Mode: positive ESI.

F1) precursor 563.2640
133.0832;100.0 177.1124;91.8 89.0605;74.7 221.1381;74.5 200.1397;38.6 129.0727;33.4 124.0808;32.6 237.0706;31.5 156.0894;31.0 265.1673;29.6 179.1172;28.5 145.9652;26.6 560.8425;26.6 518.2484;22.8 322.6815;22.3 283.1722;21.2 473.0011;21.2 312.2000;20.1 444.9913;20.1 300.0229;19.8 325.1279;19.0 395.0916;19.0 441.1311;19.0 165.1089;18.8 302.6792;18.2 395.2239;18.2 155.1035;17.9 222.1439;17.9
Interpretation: Ion formula probably C26H43O13+. This ion alone may not settle the call. Some main peaks are unassigned, so the spectrum may be mixed. Retention time: 3.6 min.

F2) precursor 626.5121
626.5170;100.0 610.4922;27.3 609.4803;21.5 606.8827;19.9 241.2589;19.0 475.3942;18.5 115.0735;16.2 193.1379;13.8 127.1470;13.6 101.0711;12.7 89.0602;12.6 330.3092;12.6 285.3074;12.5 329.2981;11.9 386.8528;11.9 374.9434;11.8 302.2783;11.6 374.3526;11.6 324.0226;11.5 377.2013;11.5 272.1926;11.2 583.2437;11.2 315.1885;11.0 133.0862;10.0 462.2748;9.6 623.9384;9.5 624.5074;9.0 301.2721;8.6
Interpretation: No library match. Formula: undetermined. Neutral losses: NH3 to 609.4803. Small ions: 127.1470 C9H19+, 101.0711 C4H9N2O+, 89.0602 C4H9O2+. Often a marker: 89.0602 (polyethylene glycol unit); isomers are possible. Retention time: 8.0 min.

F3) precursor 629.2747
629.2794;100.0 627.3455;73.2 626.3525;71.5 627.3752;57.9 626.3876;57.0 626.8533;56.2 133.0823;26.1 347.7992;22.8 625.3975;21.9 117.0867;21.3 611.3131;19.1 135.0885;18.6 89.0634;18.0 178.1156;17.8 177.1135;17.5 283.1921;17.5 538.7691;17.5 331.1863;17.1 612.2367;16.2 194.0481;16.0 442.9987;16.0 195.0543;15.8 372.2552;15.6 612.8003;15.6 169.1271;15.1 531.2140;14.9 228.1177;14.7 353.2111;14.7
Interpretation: Ion formula probably C28H46NaO14+. This ion alone may not settle the call. Some main peaks are unassigned, so the spectrum may be mixed. Retention time: 3.6 min.

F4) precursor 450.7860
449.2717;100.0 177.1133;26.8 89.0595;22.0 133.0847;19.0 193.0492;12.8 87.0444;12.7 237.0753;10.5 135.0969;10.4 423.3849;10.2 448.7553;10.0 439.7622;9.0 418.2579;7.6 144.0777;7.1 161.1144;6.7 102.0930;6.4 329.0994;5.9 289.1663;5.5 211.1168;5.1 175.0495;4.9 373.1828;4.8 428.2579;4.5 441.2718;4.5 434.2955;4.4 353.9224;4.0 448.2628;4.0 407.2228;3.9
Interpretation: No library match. Formula: undetermined. Small ions: 102.0930 C5H12NO+, 89.0595 C4H9O2+, 87.0444 C4H7O2+. Often a marker: 89.0595 (polyethylene glycol unit); isomers are possible. Retention time: 3.3 min.

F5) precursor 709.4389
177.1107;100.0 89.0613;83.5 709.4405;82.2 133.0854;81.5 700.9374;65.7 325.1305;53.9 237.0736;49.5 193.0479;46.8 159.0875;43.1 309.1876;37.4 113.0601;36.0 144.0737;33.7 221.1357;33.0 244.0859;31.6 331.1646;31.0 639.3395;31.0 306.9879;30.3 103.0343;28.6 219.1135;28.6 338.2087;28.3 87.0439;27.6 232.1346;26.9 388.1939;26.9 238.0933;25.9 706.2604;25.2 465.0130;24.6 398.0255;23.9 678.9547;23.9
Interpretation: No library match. Formula: undetermined. Small ions: 89.0613 C4H9O2+, 87.0439 C4H7O2+. Often a marker: 89.0613 (polyethylene glycol unit); isomers are possible. Retention time: 3.7 min.

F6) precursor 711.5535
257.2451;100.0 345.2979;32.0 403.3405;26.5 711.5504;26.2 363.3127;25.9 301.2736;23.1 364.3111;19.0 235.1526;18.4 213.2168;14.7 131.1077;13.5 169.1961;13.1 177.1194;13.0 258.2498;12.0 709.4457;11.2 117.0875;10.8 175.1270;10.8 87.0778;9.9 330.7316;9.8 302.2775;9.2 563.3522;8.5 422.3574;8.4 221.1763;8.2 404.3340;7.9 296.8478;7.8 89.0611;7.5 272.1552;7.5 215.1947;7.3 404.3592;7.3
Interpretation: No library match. Formula: undetermined. Small ions: 169.1961 C12H25+, 89.0611 C4H9O2+. Retention time: 8.1 min.

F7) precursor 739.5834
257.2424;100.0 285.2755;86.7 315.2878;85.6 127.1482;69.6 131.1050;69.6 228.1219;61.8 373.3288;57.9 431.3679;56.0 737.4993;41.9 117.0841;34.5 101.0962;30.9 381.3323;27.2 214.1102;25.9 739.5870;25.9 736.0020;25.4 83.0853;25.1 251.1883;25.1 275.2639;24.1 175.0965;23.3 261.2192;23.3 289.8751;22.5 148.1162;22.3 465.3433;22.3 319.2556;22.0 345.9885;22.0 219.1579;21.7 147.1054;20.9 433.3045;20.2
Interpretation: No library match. Formula: undetermined. Small ions: 127.1482 C9H19+, 83.0853 C6H11+. Retention time: 8.7 min.

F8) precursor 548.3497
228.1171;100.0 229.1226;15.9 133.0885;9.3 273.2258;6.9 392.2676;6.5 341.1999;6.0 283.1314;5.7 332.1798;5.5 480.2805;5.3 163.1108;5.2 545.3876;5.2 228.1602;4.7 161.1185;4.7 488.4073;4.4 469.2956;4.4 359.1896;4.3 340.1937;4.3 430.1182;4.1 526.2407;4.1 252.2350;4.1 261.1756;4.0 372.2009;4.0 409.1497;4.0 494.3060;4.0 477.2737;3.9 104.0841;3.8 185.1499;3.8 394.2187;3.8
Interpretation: Ion formula probably C24H54NO10S+. A better scan would help confirm this. Retention time: 5.8 min.
Peaks:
- 161.1185 = C8H17O3+
- 163.1108 = C11H15O+
- 228.1602 = C12H22NO3+
- 273.2258 = C16H33OS+
- 340.1937 = C14H30NO8+
- 341.1999 = C15H33O6S+
- 359.1896 = C14H31O10+
- 469.2956 = C22H45O10+
Ranked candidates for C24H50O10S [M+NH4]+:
- CCCCCCCCCCCCOCCOCCOCCOCCOCCOCCOS(=O)(=O)O (0.34)
- other (0.66)

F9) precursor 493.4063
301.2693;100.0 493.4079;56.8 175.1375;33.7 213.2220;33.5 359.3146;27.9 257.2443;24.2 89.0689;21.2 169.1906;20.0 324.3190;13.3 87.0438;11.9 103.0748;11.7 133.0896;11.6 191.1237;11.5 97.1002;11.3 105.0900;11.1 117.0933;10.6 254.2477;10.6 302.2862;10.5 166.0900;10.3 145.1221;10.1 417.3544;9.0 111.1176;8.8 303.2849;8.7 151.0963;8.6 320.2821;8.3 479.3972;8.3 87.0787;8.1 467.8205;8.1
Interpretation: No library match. Formula: undetermined. Small ions: 111.1176 C8H15+, 105.0900 C5H13O2+, 97.1002 C7H13+, 87.0438 C4H7O2+. Retention time: 7.5 min.

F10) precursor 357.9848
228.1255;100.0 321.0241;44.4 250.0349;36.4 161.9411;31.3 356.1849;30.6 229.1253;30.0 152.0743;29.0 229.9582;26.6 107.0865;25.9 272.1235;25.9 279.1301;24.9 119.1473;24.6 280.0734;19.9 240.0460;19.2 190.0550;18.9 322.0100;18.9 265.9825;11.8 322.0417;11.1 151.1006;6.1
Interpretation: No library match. Formula: undetermined. Neutral losses: HCl to 322.0100. Small ions: 107.0865 C8H11+. Retention time: 9.8 min.

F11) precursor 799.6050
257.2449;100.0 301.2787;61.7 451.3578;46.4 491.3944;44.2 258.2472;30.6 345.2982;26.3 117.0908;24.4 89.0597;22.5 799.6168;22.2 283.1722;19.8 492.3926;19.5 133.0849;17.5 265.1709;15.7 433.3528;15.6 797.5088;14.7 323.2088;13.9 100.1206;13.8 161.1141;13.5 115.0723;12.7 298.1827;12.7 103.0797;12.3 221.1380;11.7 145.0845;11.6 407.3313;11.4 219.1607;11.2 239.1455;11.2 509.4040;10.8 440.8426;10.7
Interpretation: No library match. Formula: undetermined. Small ions: 89.0597 C4H9O2+. Often a marker: 89.0597 (polyethylene glycol unit); isomers are possible. Retention time: 8.0 min.

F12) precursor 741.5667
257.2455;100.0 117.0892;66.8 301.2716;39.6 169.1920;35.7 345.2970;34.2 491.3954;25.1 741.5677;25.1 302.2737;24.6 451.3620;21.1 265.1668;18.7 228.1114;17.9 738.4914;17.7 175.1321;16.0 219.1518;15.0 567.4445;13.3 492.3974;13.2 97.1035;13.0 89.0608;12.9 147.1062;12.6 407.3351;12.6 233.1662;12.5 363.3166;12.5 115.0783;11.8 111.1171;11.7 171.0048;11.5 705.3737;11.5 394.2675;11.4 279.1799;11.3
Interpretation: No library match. Formula: undetermined. Small ions: 111.1171 C8H15+, 89.0608 C4H9O2+. Retention time: 7.8 min.

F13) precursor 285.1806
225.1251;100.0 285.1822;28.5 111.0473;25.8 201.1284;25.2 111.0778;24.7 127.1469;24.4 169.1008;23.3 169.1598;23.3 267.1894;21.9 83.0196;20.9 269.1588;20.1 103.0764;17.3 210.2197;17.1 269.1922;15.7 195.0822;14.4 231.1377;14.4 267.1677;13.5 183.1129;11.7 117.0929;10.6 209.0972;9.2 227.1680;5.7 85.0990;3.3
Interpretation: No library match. Formula candidates: C14H25N2O4+ (score 0.63, explains 51%). The first would be C14H24N2O4 as [M+H]+. Under C14H25N2O4+: fragments: 267.1677 C14H23N2O3+, 225.1251 C11H17N2O3+, 183.1129 C9H15N2O2+, 169.1598 C11H21O+, 169.1008 C13H13+, 127.1469 C9H19+, 103.0764 C5H11O2+. Neutral losses: H2O to 267.1677. Retention time: 5.2 min.

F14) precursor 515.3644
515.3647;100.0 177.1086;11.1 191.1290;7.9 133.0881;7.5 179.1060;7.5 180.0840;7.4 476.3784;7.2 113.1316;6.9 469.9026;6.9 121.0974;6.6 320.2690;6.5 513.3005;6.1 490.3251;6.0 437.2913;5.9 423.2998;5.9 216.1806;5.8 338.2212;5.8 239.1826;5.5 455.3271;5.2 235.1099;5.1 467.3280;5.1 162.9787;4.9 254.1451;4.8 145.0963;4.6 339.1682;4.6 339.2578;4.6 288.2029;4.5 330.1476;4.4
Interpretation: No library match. Formula: undetermined. Small ions: 113.1316 C8H17+. Retention time: 5.7 min.

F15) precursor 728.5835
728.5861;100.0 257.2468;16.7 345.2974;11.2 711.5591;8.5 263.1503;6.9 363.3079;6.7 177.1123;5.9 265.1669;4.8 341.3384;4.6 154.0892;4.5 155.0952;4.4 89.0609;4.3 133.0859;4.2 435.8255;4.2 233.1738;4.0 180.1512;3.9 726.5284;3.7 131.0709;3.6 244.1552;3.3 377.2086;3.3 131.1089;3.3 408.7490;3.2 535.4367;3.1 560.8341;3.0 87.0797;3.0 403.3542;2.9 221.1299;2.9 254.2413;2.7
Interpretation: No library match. Formula: undetermined. Neutral losses: NH3 to 711.5591. Small ions: 89.0609 C4H9O2+. Often a marker: 89.0609 (polyethylene glycol unit); isomers are possible. Retention time: 8.1 min.

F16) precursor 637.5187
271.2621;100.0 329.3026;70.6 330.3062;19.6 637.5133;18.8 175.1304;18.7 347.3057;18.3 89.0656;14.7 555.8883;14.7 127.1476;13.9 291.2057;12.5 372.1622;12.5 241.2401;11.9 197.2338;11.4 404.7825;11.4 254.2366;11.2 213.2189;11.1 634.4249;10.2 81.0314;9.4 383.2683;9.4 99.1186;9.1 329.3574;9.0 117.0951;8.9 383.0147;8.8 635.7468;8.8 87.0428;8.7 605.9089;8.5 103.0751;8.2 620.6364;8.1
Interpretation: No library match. Formula: undetermined. Small ions: 127.1476 C9H19+, 87.0428 C4H7O2+. Retention time: 8.6 min.

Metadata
Organism or sample type: Homo sapiens
MS platform: maXis
Preparation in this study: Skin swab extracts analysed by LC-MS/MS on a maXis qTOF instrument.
Material: skin swab extract
Study: skin swabs
